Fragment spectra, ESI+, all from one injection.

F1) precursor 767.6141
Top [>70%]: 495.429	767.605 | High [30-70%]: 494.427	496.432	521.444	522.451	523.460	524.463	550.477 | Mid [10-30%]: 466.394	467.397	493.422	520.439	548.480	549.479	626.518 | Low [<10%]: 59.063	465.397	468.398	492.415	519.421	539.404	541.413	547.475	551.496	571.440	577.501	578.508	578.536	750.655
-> The ion is C47H84NaO6+. This ion alone may not settle the call. Observed at 573 s.

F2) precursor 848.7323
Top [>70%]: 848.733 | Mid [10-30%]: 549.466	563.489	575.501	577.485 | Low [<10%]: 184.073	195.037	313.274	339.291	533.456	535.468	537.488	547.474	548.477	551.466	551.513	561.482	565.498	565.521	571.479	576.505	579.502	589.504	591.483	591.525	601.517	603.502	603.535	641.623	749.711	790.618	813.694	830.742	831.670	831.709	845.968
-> Best ion formula, uncertain: C52H98NO7+. Estimated probability 0.72. Observed at 556 s.
Annotated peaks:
  848.733 precursor
  831.709 C52H95O7+ (NH3 lost)
  813.694 C52H93O6+ (H2O + NH3 lost)
  641.623 C44H81O2+
  603.535 C39H71O4+
  603.502 C38H67O5+
  601.517 C39H69O4+
  589.504 C34H69O7+
  579.502 C36H67O5+
  577.485 C36H65O5+
  565.521 C36H69O4+
  563.489 C32H67O7+
  551.466 C34H63O5+
  547.474 C35H63O4+
  537.488 C34H65O4+
  533.456 C34H61O4+
  313.274 C19H37O3+

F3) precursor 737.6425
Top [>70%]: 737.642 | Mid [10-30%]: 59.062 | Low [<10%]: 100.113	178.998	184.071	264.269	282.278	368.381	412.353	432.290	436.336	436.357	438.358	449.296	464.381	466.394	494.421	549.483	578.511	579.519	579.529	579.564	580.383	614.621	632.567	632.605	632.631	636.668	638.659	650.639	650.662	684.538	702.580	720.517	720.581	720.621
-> Best ion formula, uncertain: C44H85N2O6+. This ion alone may not settle the call. Observed at 544 s.

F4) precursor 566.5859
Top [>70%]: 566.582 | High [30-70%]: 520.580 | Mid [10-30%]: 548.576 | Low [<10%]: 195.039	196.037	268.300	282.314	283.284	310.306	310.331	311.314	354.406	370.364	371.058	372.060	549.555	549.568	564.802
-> Ranked ion formulas (unconfirmed): C37H76NO2+, score 0.91. The first would be C37H75NO2 as [M+H]+. Under C37H76NO2+: main product ions: 548.576 C37H74NO+, 520.580 C36H74N+. Observed at 569 s.

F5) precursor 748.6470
Top [>70%]: 748.639 | High [30-70%]: 649.657 | Mid [10-30%]: 451.377	477.393 | Low [<10%]: 184.073	281.294	282.279	311.261	366.380	383.403	393.424	394.400	411.431	423.360	437.359	449.361	463.376	479.405	491.410	494.496	505.425	507.443	517.425	519.435	531.437	533.451	545.456	547.470	561.490	573.481	575.505	601.513	607.554	713.623	730.703	731.626
-> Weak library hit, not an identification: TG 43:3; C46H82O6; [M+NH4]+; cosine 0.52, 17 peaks. Observed at 550 s.

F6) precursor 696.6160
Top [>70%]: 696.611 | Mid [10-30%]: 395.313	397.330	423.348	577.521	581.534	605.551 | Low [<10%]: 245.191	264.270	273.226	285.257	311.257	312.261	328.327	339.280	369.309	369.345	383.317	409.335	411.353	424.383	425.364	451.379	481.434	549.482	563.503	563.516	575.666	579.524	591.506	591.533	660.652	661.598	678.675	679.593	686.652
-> Best ion formula, uncertain: C42H82NO6+. Estimated probability 0.90. Observed at 547 s.
Annotated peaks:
  696.611 precursor
  679.593 C42H79O6+ (NH3 lost)
  661.598 C42H79NO4+•
  605.551 C39H73O4+ (C3H9NO2 lost)
  591.533 C38H71O4+
  581.534 C40H69O2+
  577.521 C37H69O4+
  563.503 C36H67O4+
  451.379 C28H51O4+
  425.364 C26H49O4+
  424.383 C26H50NO3+
  423.348 C26H47O4+
  409.335 C25H45O4+
  397.330 C24H45O4+
  383.317 C23H43O4+
  311.257 C19H35O3+
  285.257 C21H33+
  264.270 C18H34N+
  245.191 C17H25O+

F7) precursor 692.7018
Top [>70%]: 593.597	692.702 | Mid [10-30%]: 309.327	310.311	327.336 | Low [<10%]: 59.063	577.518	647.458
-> Ranked ion formulas (unconfirmed): C44H90N3O2+, score 0.09. Observed at 544 s.

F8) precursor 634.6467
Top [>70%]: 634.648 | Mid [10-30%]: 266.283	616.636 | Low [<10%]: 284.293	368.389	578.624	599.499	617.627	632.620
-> Best ion formula, uncertain: C42H84NO2+. This ion alone may not settle the call. Observed at 546 s.

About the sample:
Source: Homo sapiens
Strain: Huh-7
Material: cultured liver cells
Method: positive mode QTOF
Study: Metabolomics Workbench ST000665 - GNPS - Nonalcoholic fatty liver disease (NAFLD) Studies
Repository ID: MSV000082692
